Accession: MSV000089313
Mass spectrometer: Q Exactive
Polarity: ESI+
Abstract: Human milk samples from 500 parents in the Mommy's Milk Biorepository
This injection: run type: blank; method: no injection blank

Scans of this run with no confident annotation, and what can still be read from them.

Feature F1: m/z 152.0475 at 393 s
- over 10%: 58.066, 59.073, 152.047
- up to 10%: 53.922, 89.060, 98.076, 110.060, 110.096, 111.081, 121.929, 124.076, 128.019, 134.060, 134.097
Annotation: Ion formula probably C6H11KNO+. This ion alone may not settle the call.
Peak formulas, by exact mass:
- 58.066 C3H8N+
- 152.047 precursor

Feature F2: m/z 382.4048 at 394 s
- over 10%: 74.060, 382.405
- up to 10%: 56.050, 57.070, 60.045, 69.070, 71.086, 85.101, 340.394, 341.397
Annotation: [M+H]+ of C25H51NO; a weak lead is N-docosyl-N-methylacetamide, CCCCCCCCCCCCCCCCCCCCCCN(C)C(C)=O or something close to it. Likely class: Carboxylic acids and derivatives.
Structure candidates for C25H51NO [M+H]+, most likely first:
- 0.40 N-docosyl-N-methylacetamide, CCCCCCCCCCCCCCCCCCCCCCN(C)C(C)=O
- 0.60 other
Peak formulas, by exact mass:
- 56.050 C3H6N+
- 57.070 C4H9+
- 60.045 C2H6NO+
- 71.086 C5H11+
- 74.060 C3H8NO+
- 85.101 C6H13+
- 340.394 C23H50N+
- 382.405 precursor

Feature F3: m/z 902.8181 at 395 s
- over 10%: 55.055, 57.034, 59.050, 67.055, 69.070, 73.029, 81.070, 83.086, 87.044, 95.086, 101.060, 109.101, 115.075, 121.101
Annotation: Ion formula probably C57H108NO6+.
Peak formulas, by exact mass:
- 55.055 C4H7+
- 57.034 C3H5O+
- 59.050 C3H7O+
- 67.055 C5H7+
- 69.070 C5H9+
- 73.029 C3H5O2+
- 81.070 C6H9+
- 83.086 C6H11+
- 87.044 C4H7O2+
- 95.086 C7H11+
- 101.060 C5H9O2+
- 109.101 C8H13+
- 115.075 C6H11O2+
- 121.101 C9H13+

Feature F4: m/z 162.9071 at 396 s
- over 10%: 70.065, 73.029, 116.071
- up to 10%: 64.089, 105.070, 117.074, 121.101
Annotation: No confident match or formula.

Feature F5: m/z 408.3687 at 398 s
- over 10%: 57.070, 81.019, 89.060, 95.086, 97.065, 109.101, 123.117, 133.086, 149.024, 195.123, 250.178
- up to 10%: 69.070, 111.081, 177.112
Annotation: [M+NH4]+ of C22H46O5; a weak lead is 2-[2-[2-(2-tetradecoxyethoxy)ethoxy]ethoxy]ethanol, CCCCCCCCCCCCCCOCCOCCOCCOCCO or something close to it. This scan alone may not settle the call.
Structure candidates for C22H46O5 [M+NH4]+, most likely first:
- 0.59 2-[2-[2-(2-tetradecoxyethoxy)ethoxy]ethoxy]ethanol, CCCCCCCCCCCCCCOCCOCCOCCOCCO
- 0.41 other
Peak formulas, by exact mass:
- 57.070 C4H9+
- 69.070 C5H9+
- 81.019 CH5O4+
- 95.086 C7H11+
- 97.065 C6H9O+
- 109.101 C8H13+
- 111.081 C7H11O+
- 123.117 C9H15+
- 195.123 C8H19O5+

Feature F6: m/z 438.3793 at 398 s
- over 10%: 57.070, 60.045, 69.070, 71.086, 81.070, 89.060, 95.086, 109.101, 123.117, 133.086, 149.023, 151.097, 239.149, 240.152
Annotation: Likely formula C23H48O6 ([M+NH4]+, ion C23H52NO6+). Likely class: Organooxygen compounds. This scan alone may not settle the call.
Structure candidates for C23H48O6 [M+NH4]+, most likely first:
- 0.15 2-[2-[2-[2-(2-tridecoxyethoxy)ethoxy]ethoxy]ethoxy]ethanol, CCCCCCCCCCCCCOCCOCCOCCOCCOCCO
- 0.11 CCCCCCCCCCCC(C)OCCOCCOCCOCCOCCO (in silico)
- 0.74 other
Peak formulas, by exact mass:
- 57.070 C4H9+
- 69.070 C5H9+
- 71.086 C5H11+
- 81.070 C6H9+
- 95.086 C7H11+
- 109.101 C8H13+
- 123.117 C9H15+
- 151.097 C6H15O4+
- 239.149 C10H23O6+

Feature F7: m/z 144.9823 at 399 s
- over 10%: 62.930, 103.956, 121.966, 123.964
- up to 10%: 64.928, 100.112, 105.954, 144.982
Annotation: Likely inorganic or metal-containing ion.

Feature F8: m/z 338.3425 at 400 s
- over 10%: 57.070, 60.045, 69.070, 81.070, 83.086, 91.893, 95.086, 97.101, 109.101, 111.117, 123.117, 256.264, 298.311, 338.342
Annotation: Likely the lipid FA 22:1 amide (C22H43NO, [M+H]+).
Peak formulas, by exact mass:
- 57.070 C4H9+
- 60.045 C2H6NO+
- 69.070 C5H9+
- 81.070 C6H9+
- 83.086 C6H11+
- 95.086 C7H11+
- 97.101 C7H13+
- 109.101 C8H13+
- 111.117 C8H15+
- 123.117 C9H15+
- 256.264 C16H34NO+
- 298.311 C19H40NO+
- 338.342 precursor

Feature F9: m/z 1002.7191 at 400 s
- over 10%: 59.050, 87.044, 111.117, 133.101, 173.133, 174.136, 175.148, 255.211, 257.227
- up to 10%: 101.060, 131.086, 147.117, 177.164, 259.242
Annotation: Fragments with one fitting formula: 173.133 C13H17+, 147.117 C11H15+, 133.101 C10H13+, 131.086 C10H11+, 111.117 C8H15+, 101.060 C5H9O2+, 87.044 C4H7O2+, 59.050 C3H7O+.

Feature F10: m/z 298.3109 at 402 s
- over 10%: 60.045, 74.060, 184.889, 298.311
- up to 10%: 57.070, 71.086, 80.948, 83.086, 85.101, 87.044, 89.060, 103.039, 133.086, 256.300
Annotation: Likely formula C19H39NO ([M+H]+, ion C19H40NO+).
Structure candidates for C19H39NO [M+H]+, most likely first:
- 0.24 N-heptadecan-2-ylacetamide, CCCCCCCCCCCCCCCC(C)NC(C)=O
- 0.06 N-heptadecylacetamide, CCCCCCCCCCCCCCCCCNC(C)=O
- 0.70 other
Peak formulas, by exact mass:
- 57.070 C4H9+
- 60.045 C2H6NO+
- 71.086 C5H11+
- 74.060 C3H8NO+
- 83.086 C6H11+
- 85.101 C6H13+
- 256.300 C17H38N+
- 298.311 precursor

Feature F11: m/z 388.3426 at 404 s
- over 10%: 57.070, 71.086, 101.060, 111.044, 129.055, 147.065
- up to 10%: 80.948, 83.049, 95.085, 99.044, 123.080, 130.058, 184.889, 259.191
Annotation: [M+NH4]+ of C22H42O4, probably Di(2-ethylhexyl) adipate, CCCCC(CC)COC(=O)CCCCC(=O)OCC(CC)CCCC. Likely class: Fatty Acyls.
Structure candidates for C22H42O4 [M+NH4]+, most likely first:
- 0.90 Di(2-ethylhexyl) adipate, CCCCC(CC)COC(=O)CCCCC(=O)OCC(CC)CCCC
- 0.10 other
Peak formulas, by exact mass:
- 57.070 C4H9+ (piece *CCCC)
- 71.086 C5H11+
- 83.049 C5H7O+
- 95.085 C7H11+
- 99.044 C5H7O2+
- 101.060 C5H9O2+
- 111.044 C6H7O2+
- 123.080 C8H11O+
- 129.055 C6H9O3+
- 147.065 C6H11O4+
- 259.191 C14H27O4+ (piece *OC(=O)CCCCC(=O)OCC(CC)CCCC)

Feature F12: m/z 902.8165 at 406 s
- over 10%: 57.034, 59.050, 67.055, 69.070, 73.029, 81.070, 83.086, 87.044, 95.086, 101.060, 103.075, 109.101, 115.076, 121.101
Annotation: Ion formula probably C57H108NO6+.
Peak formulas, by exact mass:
- 57.034 C3H5O+
- 59.050 C3H7O+
- 67.055 C5H7+
- 69.070 C5H9+
- 73.029 C3H5O2+
- 81.070 C6H9+
- 83.086 C6H11+
- 87.044 C4H7O2+
- 95.086 C7H11+
- 101.060 C5H9O2+
- 103.075 C5H11O2+
- 109.101 C8H13+
- 115.076 C6H11O2+
- 121.101 C9H13+

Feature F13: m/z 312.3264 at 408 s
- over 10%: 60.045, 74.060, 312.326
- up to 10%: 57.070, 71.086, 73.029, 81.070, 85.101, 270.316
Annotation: [M+H]+ of C20H41NO; a weak lead is N-octadecylacetamide, CCCCCCCCCCCCCCCCCCNC(C)=O or something close to it.
Structure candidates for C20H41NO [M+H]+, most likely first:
- 0.66 N-octadecylacetamide, CCCCCCCCCCCCCCCCCCNC(C)=O
- 0.34 other
Peak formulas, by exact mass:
- 57.070 C4H9+
- 60.045 C2H6NO+
- 71.086 C5H11+
- 74.060 C3H8NO+
- 85.101 C6H13+
- 312.326 precursor

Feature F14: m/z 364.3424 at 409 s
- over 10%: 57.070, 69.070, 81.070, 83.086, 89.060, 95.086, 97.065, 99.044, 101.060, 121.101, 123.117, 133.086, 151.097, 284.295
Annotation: [M+NH4]+ of C20H42O4; a weak lead is 2-[2-(2-tetradecoxyethoxy)ethoxy]ethanol, CCCCCCCCCCCCCCOCCOCCOCCO or something close to it.
Structure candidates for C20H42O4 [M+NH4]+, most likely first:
- 0.53 2-[2-(2-tetradecoxyethoxy)ethoxy]ethanol, CCCCCCCCCCCCCCOCCOCCOCCO
- 0.47 other
Peak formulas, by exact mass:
- 57.070 C4H9+
- 69.070 C5H9+
- 81.070 C6H9+
- 83.086 C6H11+
- 95.086 C7H11+
- 97.065 C6H9O+
- 99.044 C5H7O2+
- 101.060 C5H9O2+
- 121.101 C9H13+
- 123.117 C9H15+
- 151.097 C6H15O4+
- 284.295 C18H38NO+

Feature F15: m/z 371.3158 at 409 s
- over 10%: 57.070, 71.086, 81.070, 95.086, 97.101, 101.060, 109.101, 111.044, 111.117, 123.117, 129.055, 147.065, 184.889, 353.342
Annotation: Likely Di(2-ethylhexyl) adipate, CCCCC(CC)COC(=O)CCCCC(=O)OCC(CC)CCCC or a close isomer (C22H42O4, [M+H]+).
Structure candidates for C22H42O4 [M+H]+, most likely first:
- 0.42 Di(2-ethylhexyl) adipate, CCCCC(CC)COC(=O)CCCCC(=O)OCC(CC)CCCC
- 0.58 other
Peak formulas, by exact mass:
- 57.070 C4H9+
- 71.086 C5H11+
- 81.070 C6H9+
- 95.086 C7H11+
- 97.101 C7H13+
- 101.060 C5H9O2+
- 109.101 C8H13+
- 111.044 C6H7O2+
- 111.117 C8H15+
- 123.117 C9H15+
- 129.055 C6H9O3+
- 147.065 C6H11O4+

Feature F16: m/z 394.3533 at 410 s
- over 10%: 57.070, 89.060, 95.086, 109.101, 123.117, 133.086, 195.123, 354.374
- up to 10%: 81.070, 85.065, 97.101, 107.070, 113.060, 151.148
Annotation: Ion formula probably C21H48NO5+.
Structure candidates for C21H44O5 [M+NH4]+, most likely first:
- 0.38 2-[2-[2-(2-tridecoxyethoxy)ethoxy]ethoxy]ethanol, CCCCCCCCCCCCCOCCOCCOCCOCCO
- 0.62 other
Peak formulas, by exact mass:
- 57.070 C4H9+
- 81.070 C6H9+
- 85.065 C5H9O+
- 95.086 C7H11+
- 97.101 C7H13+
- 107.070 C4H11O3+
- 109.101 C8H13+
- 113.060 C6H9O2+
- 123.117 C9H15+
- 151.148 C11H19+
- 195.123 C8H19O5+

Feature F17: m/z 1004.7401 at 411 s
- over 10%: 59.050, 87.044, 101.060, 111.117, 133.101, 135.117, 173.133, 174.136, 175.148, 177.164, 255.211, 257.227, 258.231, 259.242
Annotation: Fragments with one fitting formula: 173.133 C13H17+, 135.117 C10H15+, 133.101 C10H13+, 111.117 C8H15+, 101.060 C5H9O2+, 87.044 C4H7O2+, 59.050 C3H7O+.

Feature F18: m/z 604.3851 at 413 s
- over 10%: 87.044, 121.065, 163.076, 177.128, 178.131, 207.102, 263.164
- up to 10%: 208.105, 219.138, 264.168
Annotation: [M+NH4]+ of C34H50O8, probably Cc1cc(CCC(=O)OCCOCCOCCOC(=O)CCc2cc(C)c(O)c(C(C)(C)C)c2)cc(C(C)(C)C)c1O.
Structure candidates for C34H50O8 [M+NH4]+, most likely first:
- 0.85 Cc1cc(CCC(=O)OCCOCCOCCOC(=O)CCc2cc(C)c(O)c(C(C)(C)C)c2)cc(C(C)(C)C)c1O
- 0.15 other
Peak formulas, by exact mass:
- 87.044 C4H7O2+
- 121.065 C8H9O+
- 163.076 C10H11O2+
- 177.128 C12H17O+ (piece *Cc1cc(C)c(O)c(C(C)(C)C)c1)
- 207.102 C12H15O3+
- 219.138 C14H19O2+ (piece *C(=O)CCc1cc(C)c(O)c(C(C)(C)C)c1)
- 263.164 C16H23O3+ (piece *CCOC(=O)CCc1cc(C)c(O)c(C(C)(C)C)c1)

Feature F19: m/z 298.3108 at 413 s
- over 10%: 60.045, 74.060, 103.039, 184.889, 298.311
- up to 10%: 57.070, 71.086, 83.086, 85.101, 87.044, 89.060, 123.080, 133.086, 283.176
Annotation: Likely formula C19H39NO ([M+H]+, ion C19H40NO+).
Structure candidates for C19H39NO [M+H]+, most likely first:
- 0.24 N-heptadecan-2-ylacetamide, CCCCCCCCCCCCCCCC(C)NC(C)=O
- 0.06 N-heptadecylacetamide, CCCCCCCCCCCCCCCCCNC(C)=O
- 0.70 other
Peak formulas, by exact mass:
- 57.070 C4H9+
- 60.045 C2H6NO+
- 71.086 C5H11+
- 74.060 C3H8NO+
- 83.086 C6H11+
- 85.101 C6H13+
- 298.311 precursor

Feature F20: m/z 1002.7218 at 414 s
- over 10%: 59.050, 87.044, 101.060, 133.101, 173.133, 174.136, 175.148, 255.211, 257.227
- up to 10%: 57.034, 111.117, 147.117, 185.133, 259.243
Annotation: Fragments with one fitting formula: 173.133 C13H17+, 147.117 C11H15+, 133.101 C10H13+, 111.117 C8H15+, 101.060 C5H9O2+, 87.044 C4H7O2+, 59.050 C3H7O+, 57.034 C3H5O+.

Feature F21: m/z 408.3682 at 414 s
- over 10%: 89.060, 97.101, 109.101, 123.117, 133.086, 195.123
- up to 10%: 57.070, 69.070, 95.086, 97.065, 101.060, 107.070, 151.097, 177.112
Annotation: [M+NH4]+ of C22H46O5; a weak lead is 2-[2-[2-(2-tetradecoxyethoxy)ethoxy]ethoxy]ethanol, CCCCCCCCCCCCCCOCCOCCOCCOCCO or something close to it.
Structure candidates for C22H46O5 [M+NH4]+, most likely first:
- 0.58 2-[2-[2-(2-tetradecoxyethoxy)ethoxy]ethoxy]ethanol, CCCCCCCCCCCCCCOCCOCCOCCOCCO
- 0.42 other
Peak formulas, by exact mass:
- 57.070 C4H9+
- 69.070 C5H9+
- 95.086 C7H11+
- 97.065 C6H9O+
- 97.101 C7H13+
- 101.060 C5H9O2+
- 107.070 C4H11O3+
- 109.101 C8H13+
- 123.117 C9H15+
- 151.097 C6H15O4+
- 195.123 C8H19O5+

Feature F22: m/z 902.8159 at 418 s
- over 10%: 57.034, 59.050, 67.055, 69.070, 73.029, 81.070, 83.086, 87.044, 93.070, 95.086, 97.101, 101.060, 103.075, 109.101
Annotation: Ion formula probably C57H108NO6+.
Peak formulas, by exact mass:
- 57.034 C3H5O+
- 59.050 C3H7O+
- 67.055 C5H7+
- 69.070 C5H9+
- 73.029 C3H5O2+
- 81.070 C6H9+
- 83.086 C6H11+
- 87.044 C4H7O2+
- 93.070 C7H9+
- 95.086 C7H11+
- 97.101 C7H13+
- 101.060 C5H9O2+
- 103.075 C5H11O2+
- 109.101 C8H13+

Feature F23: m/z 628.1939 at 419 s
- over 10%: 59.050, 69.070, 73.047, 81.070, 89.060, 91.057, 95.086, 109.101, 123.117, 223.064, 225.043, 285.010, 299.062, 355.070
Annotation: Likely siloxane background ion.

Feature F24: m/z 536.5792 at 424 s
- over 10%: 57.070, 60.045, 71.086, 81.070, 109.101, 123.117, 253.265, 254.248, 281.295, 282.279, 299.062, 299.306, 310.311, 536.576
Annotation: Fragments with one fitting formula: 123.117 C9H15+, 109.101 C8H13+, 81.070 C6H9+, 71.086 C5H11+, 60.045 C2H6NO+, 57.070 C4H9+.

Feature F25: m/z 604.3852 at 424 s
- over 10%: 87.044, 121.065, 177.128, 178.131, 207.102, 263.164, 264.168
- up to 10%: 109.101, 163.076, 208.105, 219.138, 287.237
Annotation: [M+NH4]+ of C34H50O8, probably Cc1cc(CCC(=O)OCCOCCOCCOC(=O)CCc2cc(C)c(O)c(C(C)(C)C)c2)cc(C(C)(C)C)c1O.
Structure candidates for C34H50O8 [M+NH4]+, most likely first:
- 0.85 Cc1cc(CCC(=O)OCCOCCOCCOC(=O)CCc2cc(C)c(O)c(C(C)(C)C)c2)cc(C(C)(C)C)c1O
- 0.15 other
Peak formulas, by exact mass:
- 87.044 C4H7O2+
- 121.065 C8H9O+
- 163.076 C10H11O2+
- 177.128 C12H17O+ (piece *Cc1cc(C)c(O)c(C(C)(C)C)c1)
- 207.102 C12H15O3+
- 219.138 C14H19O2+ (piece *C(=O)CCc1cc(C)c(O)c(C(C)(C)C)c1)
- 263.164 C16H23O3+ (piece *CCOC(=O)CCc1cc(C)c(O)c(C(C)(C)C)c1)

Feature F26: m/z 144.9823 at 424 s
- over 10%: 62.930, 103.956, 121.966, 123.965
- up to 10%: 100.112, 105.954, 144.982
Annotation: Likely inorganic or metal-containing ion.

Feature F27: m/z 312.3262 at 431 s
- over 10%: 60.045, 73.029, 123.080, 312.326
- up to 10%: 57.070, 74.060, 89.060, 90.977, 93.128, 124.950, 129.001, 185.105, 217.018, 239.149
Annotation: Likely formula C20H41NO ([M+H]+, ion C20H42NO+).
Structure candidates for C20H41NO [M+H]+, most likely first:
- 0.07 N-octadecylacetamide, CCCCCCCCCCCCCCCCCCNC(C)=O
- 0.05 N-octadecan-2-ylacetamide, CCCCCCCCCCCCCCCCC(C)NC(C)=O
- 0.88 other
Peak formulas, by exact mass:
- 57.070 C4H9+
- 60.045 C2H6NO+
- 74.060 C3H8NO+
- 312.326 precursor

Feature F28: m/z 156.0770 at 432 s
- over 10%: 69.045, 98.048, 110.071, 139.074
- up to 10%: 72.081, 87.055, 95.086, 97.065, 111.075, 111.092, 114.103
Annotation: [M+H]+ of C6H9N3O2, probably histidine, NC(Cc1c[nH]cn1)C(=O)O.
Structure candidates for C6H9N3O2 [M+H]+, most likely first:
- 0.76 histidine, NC(Cc1c[nH]cn1)C(=O)O
- 0.24 other
Peak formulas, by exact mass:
- 69.045 C3H5N2+
- 87.055 C3H7N2O+
- 110.071 C5H8N3+ histidine immonium
- 139.074 C6H9N3O+•

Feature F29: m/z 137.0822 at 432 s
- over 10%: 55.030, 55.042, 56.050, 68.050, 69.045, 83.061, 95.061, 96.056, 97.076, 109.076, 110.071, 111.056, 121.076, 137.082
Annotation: Precursor loses HCN to 110.071. Ranked ion formulas (unconfirmed): C6H9N4+ (score 0.78, explains 74%). Top candidate: [M+H]+ of C6H8N4. If C6H9N4+: peaks explained: 110.071 C5H8N3+, 97.076 C5H9N2+, 96.056 C4H6N3+, 95.061 C5H7N2+, 83.061 C4H7N2+, 69.045 C3H5N2+, 68.050 C4H6N+, 56.050 C3H6N+, 55.030 C2H3N2+.
